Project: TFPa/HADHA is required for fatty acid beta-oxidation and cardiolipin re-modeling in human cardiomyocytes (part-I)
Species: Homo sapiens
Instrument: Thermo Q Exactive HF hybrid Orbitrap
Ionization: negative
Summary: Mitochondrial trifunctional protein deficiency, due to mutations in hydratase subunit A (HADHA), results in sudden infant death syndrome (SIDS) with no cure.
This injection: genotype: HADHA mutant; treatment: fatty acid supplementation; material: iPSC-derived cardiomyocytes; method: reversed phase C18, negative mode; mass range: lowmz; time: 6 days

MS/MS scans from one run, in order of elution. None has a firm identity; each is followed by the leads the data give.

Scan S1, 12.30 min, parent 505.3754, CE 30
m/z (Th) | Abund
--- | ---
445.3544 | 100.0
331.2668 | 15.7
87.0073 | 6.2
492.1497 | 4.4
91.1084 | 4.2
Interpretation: Ion formula C27H53O8-; adduct and structure open. A better scan would help confirm this. (p = 0.93).
Peak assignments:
  445.3544 C25H49O6- (C2H4O2 lost)

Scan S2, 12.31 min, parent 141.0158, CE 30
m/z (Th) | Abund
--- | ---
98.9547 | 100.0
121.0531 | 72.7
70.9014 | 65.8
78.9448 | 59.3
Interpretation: Likely inorganic or metal-containing ion. (p = 0.65)

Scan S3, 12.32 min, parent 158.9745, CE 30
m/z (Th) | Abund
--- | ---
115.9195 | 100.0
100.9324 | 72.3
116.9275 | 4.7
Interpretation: Likely inorganic or metal-containing ion. (p = 0.80)

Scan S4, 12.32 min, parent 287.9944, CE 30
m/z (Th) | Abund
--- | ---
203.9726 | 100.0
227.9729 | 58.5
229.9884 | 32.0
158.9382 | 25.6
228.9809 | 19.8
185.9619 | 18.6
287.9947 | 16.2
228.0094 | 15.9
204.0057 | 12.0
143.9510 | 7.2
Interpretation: Likely inorganic or metal-containing ion. (p = 0.80) The spectrum may be mixed.

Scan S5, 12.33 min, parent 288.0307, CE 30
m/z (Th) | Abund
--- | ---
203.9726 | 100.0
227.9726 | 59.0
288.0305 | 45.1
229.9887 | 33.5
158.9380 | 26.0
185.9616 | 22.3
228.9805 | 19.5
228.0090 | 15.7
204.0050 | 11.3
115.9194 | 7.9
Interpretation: Likely inorganic or metal-containing ion. (p = 0.80)

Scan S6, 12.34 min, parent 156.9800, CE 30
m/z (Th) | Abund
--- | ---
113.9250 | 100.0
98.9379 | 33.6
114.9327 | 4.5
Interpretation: Likely inorganic or metal-containing ion. (p = 0.80)

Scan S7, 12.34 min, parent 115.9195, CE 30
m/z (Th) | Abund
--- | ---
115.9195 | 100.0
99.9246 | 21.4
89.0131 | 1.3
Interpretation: Likely inorganic or metal-containing ion. A better scan would help confirm this. (p = 0.78)

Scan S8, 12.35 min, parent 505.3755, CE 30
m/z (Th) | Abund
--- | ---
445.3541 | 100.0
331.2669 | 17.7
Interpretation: Ion formula probably C27H53O8-. (p = 0.90).
Peak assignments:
  445.3541 C25H49O6- (C2H4O2 lost)

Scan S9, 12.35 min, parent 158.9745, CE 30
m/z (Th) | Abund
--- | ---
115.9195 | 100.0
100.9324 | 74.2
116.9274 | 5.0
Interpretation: Likely inorganic or metal-containing ion. (p = 0.80)

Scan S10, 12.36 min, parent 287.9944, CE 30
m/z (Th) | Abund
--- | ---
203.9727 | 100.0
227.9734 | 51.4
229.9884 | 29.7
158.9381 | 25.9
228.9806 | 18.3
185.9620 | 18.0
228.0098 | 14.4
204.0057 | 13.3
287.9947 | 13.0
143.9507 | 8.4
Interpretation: Likely inorganic or metal-containing ion. (p = 0.80) The spectrum may be mixed.

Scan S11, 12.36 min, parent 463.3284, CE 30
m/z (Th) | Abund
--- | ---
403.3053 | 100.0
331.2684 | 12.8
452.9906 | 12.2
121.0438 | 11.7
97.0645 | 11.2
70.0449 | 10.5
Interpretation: Ion formula probably C24H47O8-. Class: Fatty Acyls. (p = 0.82).
Peak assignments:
  403.3053 C22H43O6- (C2H4O2 lost)

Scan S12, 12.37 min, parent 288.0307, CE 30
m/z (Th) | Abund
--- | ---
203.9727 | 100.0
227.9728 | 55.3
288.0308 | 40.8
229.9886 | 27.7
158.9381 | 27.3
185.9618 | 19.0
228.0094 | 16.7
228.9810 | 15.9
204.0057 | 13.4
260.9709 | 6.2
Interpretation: Likely inorganic or metal-containing ion. (p = 0.80)

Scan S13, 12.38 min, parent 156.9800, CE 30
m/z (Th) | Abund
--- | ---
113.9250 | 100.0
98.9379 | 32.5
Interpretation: Likely inorganic or metal-containing ion. (p = 0.80)

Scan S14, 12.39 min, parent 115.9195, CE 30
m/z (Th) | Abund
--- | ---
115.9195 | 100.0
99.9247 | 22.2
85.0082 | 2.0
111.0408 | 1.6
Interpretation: Likely inorganic or metal-containing ion. A better scan would help confirm this. (p = 0.78)

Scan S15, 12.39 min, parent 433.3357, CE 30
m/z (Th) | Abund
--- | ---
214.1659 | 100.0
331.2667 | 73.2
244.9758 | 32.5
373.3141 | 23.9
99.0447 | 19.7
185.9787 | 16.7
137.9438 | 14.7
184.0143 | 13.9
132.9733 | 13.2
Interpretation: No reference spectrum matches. No confident formula. Losses from the precursor: C2H4O2 to 373.3141.
